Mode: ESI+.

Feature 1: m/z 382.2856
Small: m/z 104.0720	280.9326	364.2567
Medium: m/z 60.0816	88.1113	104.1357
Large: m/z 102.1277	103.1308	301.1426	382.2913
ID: By mass alone: 102.1277 C6H16N+, 88.1113 C5H14N+, 60.0816 C3H10N+. Formula: undetermined. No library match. Retention 11.3 min.

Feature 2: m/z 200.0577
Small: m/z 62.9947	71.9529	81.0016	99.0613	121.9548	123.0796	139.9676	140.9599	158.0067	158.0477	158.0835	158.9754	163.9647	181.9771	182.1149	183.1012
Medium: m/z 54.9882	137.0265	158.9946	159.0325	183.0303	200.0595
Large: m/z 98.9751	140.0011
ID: Reads as calcium adduct ion (CaC7H14NO3+). Retention 11.5 min.

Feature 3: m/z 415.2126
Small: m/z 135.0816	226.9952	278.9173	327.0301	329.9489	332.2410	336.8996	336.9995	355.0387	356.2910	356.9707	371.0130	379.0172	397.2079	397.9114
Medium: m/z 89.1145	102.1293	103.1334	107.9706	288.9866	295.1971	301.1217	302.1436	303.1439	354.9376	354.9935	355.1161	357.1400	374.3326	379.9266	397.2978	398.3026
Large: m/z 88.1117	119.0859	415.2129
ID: By mass alone: 119.0859 C9H11+, 88.1117 C5H14N+. Formula: undetermined. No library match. Retention 11.5 min.

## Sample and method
Run type: pooled QC
Method: QTOF positive mode
Study: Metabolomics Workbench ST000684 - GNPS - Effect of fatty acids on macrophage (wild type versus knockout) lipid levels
